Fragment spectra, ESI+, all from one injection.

Spectrum(title="F1", parent_mz=288.2155, charge="1+", data=[(85.0478, 42), (127.1192, 16), (144.1675, 3), (229.1419, 100, "C12H21O4+ (C3H9N lost)"), (270.2185, 2)])
Call: Ion formula C15H30NO4+; adduct and structure open. A better scan would help confirm this. Elutes at 10.4 min.

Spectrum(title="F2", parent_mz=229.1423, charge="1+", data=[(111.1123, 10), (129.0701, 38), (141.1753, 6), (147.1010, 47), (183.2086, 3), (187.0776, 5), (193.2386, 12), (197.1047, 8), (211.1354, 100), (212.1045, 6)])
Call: Best ion formula, uncertain: C12H21O4+. A better scan would help confirm this. Elutes at 10.4 min.

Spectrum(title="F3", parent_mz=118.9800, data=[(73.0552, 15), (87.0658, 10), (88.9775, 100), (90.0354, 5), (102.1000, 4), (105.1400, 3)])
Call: Reads as inorganic or metal-containing ion. A better scan would help confirm this. Elutes at 10.4 min.

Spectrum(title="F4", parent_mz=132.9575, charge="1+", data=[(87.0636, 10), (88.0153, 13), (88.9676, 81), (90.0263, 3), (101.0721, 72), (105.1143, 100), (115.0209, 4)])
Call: Reads as inorganic or metal-containing ion. A better scan would help confirm this. Elutes at 10.4 min.

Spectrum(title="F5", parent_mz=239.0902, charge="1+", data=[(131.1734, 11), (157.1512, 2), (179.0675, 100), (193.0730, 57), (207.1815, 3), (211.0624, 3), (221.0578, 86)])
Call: Best ion formula, uncertain: C12H15O5+. A better scan would help confirm this. Much of the strong signal is not assigned to this ion. Elutes at 10.4 min.

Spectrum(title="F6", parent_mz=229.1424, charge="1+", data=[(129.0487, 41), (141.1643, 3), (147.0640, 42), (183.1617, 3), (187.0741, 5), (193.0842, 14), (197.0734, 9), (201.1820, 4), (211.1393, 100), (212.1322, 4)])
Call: Ion formula C12H21O4+; adduct and structure open. A better scan would help confirm this. Much of the strong signal is not assigned to this ion. Elutes at 10.5 min.

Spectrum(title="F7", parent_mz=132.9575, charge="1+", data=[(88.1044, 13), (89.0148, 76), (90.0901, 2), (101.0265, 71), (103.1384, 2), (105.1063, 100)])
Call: Reads as inorganic or metal-containing ion. A better scan would help confirm this. Elutes at 10.5 min.

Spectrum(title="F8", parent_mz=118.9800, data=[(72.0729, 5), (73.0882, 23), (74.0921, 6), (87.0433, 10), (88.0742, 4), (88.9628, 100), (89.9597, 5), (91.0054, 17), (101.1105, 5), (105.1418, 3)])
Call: Reads as inorganic or metal-containing ion. A better scan would help confirm this. Elutes at 10.5 min.

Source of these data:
Species: Homo sapiens
Instrument: LTQ Orbitrap Velos (Thermo Scientific)
Study design: Untargeted metabolomics of maternal plasma to study metabolic changes across the three trimesters of pregnancy. Runs are individual plasma samples and pooled QC injections acquired in two batches in positive mode.
Sample: material: maternal plasma
Data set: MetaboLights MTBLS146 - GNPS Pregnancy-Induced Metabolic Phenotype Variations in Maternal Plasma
Tags: Homo sapiens
MassIVE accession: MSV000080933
